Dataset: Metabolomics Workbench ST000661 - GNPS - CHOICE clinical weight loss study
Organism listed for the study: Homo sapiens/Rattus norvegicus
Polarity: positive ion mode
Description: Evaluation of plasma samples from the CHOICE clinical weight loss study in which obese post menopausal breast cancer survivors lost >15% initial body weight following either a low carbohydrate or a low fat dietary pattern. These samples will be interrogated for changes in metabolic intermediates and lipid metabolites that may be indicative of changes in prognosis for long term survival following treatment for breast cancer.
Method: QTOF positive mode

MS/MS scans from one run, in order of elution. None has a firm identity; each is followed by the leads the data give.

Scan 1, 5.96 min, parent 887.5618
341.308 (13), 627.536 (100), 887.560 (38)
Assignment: A weak lead: PI 38:4, C47H83O13P, [M+H]+. Estimated probability 0.60.

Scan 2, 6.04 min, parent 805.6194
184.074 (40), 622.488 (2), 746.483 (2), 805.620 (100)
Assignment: Likely formula C47H85N2O6P ([M+H]+, ion C47H86N2O6P+). Likely class: Sphingolipids. A better scan would help confirm this. Estimated probability 0.82.

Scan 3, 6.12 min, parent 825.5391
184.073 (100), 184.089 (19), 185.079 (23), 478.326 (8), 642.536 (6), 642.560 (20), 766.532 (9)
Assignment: Ion formula probably C44H78N2O10P+. A better scan would help confirm this. Estimated probability 0.70.

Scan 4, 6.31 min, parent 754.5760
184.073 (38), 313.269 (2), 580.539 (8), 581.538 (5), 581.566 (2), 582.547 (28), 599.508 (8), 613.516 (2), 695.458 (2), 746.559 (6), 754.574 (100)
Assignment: Ion formula probably C43H81NO7P+. Estimated probability 0.62.

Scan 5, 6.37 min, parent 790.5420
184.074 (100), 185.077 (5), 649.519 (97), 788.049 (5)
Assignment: Ion formula probably C45H77NO8P+. Likely class: Glycerophospholipids. Estimated probability 0.83.

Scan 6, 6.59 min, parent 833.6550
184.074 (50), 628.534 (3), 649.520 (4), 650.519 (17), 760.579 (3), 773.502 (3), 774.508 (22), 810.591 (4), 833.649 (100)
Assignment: A weak lead: SM 44:6;O2, C49H89N2O6P, [M+H]+. Estimated probability 0.59.

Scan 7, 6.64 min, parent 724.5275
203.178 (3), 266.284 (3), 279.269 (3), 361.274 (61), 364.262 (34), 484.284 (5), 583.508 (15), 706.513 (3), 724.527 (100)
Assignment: Neutral losses: C2H8NO4P to 583.508. Assigned ions: 583.508 C39H67O3+, 484.284 C25H43NO6P+, 364.262 C18H39NO4P+, 361.274 C23H37O3+, 279.269 C19H35O+, 266.284 C18H36N+. A weak lead: PE O-36:5, C41H74NO7P, [M+H]+. Estimated probability 0.59.

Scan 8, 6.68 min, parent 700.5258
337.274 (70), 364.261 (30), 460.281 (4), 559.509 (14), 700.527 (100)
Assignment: Neutral losses: C2H8NO4P to 559.509. A weak lead: PE O-34:3, C39H74NO7P, [M+H]+. Estimated probability 0.58.

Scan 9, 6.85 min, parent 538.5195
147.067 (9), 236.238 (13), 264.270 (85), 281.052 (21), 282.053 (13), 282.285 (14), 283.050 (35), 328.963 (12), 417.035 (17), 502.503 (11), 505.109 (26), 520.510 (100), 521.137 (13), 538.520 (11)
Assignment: Neutral losses: H2O to 520.510, 2 H2O to 502.503. A weak lead: Cer 34:1;O2, C34H67NO3, [M+H]+. A better scan would help confirm this. Estimated probability 0.62.

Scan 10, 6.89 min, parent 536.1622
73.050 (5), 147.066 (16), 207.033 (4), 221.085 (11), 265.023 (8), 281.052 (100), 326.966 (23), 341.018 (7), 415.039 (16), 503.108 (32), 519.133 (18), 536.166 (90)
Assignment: Reads as siloxane background ion. Estimated probability 0.95.

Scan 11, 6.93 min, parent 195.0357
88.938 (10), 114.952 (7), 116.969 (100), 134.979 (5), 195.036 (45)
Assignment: Reads as inorganic or metal-containing ion. Estimated probability 0.80.

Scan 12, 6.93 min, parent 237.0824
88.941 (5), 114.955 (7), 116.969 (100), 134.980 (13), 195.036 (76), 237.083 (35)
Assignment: Likely calcium adduct ion: CaC8H21O3S+. Estimated probability 0.93.

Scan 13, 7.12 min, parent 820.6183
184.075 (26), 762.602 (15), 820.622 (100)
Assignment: Likely the lipid PC O-40:6 (C48H86NO7P, [M+H]+). Estimated probability 0.82.

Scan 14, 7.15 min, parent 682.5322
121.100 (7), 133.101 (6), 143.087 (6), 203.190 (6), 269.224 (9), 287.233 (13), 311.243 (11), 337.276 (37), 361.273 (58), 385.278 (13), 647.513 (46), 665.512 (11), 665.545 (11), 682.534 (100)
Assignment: Fragments with one fitting formula: 143.087 C11H11+, 133.101 C10H13+.

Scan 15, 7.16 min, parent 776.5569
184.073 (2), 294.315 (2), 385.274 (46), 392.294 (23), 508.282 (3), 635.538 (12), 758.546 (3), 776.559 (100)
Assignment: Neutral losses: C2H8NO4P to 635.538. Peaks explained: 758.546 C45H77NO6P+, 508.282 C27H43NO6P+, 294.315 C20H40N+, 184.073 C5H15NO4P+. A weak lead: PE O-40:7, C45H78NO7P, [M+H]+. Estimated probability 0.51.

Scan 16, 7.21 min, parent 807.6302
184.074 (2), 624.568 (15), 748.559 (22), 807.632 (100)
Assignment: Neutral losses: C3H9N to 748.559. The ion is C45H89N2NaO6P+.

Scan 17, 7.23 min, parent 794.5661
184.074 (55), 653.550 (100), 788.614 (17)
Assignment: Neutral losses: C2H8NO4P to 653.550. The ion is C45H81NO8P+.

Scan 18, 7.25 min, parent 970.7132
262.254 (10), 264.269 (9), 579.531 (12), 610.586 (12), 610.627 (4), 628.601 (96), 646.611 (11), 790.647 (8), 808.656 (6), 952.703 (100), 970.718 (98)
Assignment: Neutral losses: H2O to 952.703, C12H20O10 to 646.611. Fragment formulas: 646.611 C42H80NO3+, 262.254 C18H32N+. The ion is C54H100NO13+.

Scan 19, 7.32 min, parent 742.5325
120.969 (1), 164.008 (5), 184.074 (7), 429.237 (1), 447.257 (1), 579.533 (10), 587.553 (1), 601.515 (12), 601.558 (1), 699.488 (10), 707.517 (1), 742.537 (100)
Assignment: Neutral losses: C2H8NO4P to 601.515. Ion formula probably C39H78NNaO8P+. Likely class: Glycerophospholipids. Estimated probability 0.87.

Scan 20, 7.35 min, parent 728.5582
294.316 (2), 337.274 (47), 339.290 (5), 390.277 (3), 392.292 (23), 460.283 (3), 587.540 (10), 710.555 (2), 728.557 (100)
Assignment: Neutral losses: C2H8NO4P to 587.540. A weak lead: PE O-36:3, C41H78NO7P, [M+H]+. Estimated probability 0.52.

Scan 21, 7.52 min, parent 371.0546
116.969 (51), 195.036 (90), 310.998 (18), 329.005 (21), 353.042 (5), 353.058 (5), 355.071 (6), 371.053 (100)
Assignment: Reads as metal adduct ion. Estimated probability 0.78.

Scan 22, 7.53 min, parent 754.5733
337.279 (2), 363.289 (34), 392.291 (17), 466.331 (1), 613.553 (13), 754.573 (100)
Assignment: Peaks explained: 392.291 C20H43NO4P+, 363.289 C23H39O3+. A weak lead: PE O-38:4, C43H80NO7P, [M+H]+. Estimated probability 0.60.

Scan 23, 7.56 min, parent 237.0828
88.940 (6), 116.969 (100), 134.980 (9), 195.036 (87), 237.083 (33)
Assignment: Likely calcium adduct ion: CaC8H21O3S+. Estimated probability 0.93.

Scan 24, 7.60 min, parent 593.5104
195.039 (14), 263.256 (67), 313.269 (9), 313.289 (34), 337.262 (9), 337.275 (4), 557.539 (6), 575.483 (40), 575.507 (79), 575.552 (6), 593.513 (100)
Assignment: Fragments: 575.507 C37H67O4+, 337.275 C21H37O3+, 313.289 C23H37+. Likely formula C37H68O5 ([M+H]+, ion C37H69O5+).

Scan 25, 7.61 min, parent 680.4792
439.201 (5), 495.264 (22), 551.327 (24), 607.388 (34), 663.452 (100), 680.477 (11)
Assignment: [M+NH4]+ of C42H63O4P, probably Tris(2,4-di-tert-butylphenyl)phosphate, CC(C)(C)c1ccc(OP(=O)(Oc2ccc(C(C)(C)C)cc2C(C)(C)C)Oc2ccc(C(C)(C)C)cc2C(C)(C)C)c(C(C)(C)C)c1. Likely class: Organic phosphoric acids and derivatives. Estimated probability 0.73.
Structure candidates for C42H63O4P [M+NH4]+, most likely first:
  73% Tris(2,4-di-tert-butylphenyl)phosphate, CC(C)(C)c1ccc(OP(=O)(Oc2ccc(C(C)(C)C)cc2C(C)(C)C)Oc2ccc(C(C)(C)C)cc2C(C)(C)C)c(C(C)(C)C)c1
  4% tris(3,5-ditert-butylphenyl) phosphate, CC(C)(C)c1cc(OP(=O)(Oc2cc(C(C)(C)C)cc(C(C)(C)C)c2)Oc2cc(C(C)(C)C)cc(C(C)(C)C)c2)cc(C(C)(C)C)c1
  23% other

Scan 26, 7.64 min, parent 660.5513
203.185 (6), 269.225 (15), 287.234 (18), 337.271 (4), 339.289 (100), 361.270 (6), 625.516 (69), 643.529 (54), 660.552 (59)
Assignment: Neutral losses: NH3 to 643.529, H2O + NH3 to 625.516.

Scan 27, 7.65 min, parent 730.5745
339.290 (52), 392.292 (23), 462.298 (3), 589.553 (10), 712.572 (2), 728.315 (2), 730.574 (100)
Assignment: Fragment formulas: 392.292 C20H43NO4P+, 339.290 C21H39O3+. A weak lead: PE O-36:2, C41H80NO7P, [M+H]+. Estimated probability 0.55.

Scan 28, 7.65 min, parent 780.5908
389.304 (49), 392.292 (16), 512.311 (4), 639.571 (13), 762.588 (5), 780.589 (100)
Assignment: A weak lead: PE O-40:5, C45H82NO7P, [M+H]+. Estimated probability 0.52.

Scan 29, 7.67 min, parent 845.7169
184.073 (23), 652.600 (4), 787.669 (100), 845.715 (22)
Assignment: Ion formula probably C48H97N2O9+. This ion alone may not settle the call. Estimated probability 0.55.
